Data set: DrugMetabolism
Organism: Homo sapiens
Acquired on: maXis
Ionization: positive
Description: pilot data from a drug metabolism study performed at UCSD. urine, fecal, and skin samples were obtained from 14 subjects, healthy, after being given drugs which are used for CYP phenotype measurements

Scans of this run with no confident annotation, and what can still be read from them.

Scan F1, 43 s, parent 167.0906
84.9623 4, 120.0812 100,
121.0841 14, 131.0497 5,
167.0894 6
Tentatively Phenylalanine, NC(Cc1ccccc1)C(=O)O (C9H11NO2, [M+H]+). What was isolated is the M+1 isotope of that ion.

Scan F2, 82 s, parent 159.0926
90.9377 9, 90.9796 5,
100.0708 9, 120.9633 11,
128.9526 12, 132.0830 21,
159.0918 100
The ion is C10H11N2+. This scan alone may not settle the call.

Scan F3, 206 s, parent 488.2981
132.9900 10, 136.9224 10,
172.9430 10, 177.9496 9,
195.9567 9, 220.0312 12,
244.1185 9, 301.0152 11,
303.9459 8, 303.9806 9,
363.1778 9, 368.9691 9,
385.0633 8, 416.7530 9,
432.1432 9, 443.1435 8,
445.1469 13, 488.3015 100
Ion formula probably C26H43NNaO6+. This scan alone may not settle the call.

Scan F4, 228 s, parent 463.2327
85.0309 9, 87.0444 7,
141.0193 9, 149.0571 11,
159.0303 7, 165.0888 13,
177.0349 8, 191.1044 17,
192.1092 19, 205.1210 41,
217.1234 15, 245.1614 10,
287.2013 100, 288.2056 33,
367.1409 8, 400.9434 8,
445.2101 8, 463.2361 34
Ion formula probably C25H35O8+.
Assigned peaks: m/z 87.0444 C4H7O2+; m/z 141.0193 C6H5O4+; m/z 165.0888 C10H13O2+; m/z 191.1044 C12H15O2+; m/z 205.1210 C13H17O2+; m/z 217.1234 C14H17O2+; m/z 287.2013 C19H27O2+; m/z 367.1409 C18H23O8+ (C7H12 lost); m/z 463.2361 C25H35O8+ precursor

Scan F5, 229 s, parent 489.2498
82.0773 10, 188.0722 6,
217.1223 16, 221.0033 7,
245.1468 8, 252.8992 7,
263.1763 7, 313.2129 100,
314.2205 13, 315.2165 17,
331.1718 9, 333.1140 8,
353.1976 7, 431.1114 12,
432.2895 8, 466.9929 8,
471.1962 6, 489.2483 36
Ion formula probably C27H37O8+. This scan alone may not settle the call.
Assigned peaks: m/z 217.1223 C14H17O2+; m/z 263.1763 C20H23+; m/z 313.2129 C21H29O2+; m/z 331.1718 C16H27O7+; m/z 353.1976 C19H29O6+; m/z 489.2483 C27H37O8+ precursor

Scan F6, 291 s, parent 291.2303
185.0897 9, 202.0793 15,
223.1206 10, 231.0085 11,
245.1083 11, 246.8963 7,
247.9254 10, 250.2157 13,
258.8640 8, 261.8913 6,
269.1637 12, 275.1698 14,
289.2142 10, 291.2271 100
Ion formula probably C17H32NaO2+. Another ion of the same compound would help confirm this.

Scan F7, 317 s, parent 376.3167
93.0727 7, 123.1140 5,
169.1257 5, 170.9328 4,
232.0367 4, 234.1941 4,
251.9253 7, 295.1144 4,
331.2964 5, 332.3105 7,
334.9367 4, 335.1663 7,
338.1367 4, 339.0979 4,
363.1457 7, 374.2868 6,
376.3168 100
Ion formula probably C24H42NO2+. This scan alone may not settle the call.

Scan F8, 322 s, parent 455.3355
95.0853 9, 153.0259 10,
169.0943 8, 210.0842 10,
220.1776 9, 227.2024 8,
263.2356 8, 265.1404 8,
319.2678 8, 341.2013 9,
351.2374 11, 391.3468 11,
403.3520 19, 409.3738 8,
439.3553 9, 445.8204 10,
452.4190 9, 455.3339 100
The ion is C24H48NaO6+. Another ion of the same compound would help confirm this.

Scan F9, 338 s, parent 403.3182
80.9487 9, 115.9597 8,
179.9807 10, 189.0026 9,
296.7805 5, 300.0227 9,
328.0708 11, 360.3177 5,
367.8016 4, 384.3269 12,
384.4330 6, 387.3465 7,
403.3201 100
Ion formula probably C24H44NaO3+. Another ion of the same compound would help confirm this.

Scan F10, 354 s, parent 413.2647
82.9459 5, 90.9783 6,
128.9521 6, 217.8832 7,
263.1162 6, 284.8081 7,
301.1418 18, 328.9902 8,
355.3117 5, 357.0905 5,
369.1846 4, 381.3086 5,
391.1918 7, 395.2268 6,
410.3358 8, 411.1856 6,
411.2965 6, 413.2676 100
Ion formula probably C24H38NaO4+. This scan alone may not settle the call.

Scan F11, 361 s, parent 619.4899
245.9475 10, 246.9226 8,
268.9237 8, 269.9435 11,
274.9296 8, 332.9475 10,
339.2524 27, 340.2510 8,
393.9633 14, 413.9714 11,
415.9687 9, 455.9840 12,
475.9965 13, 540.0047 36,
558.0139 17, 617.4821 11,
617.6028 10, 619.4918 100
Ion formula probably C38H67O6+. This scan alone may not settle the call.

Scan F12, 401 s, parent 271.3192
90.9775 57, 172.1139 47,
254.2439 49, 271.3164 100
Ion formula probably C18H40N+. What was isolated is the M+1 isotope of that ion.
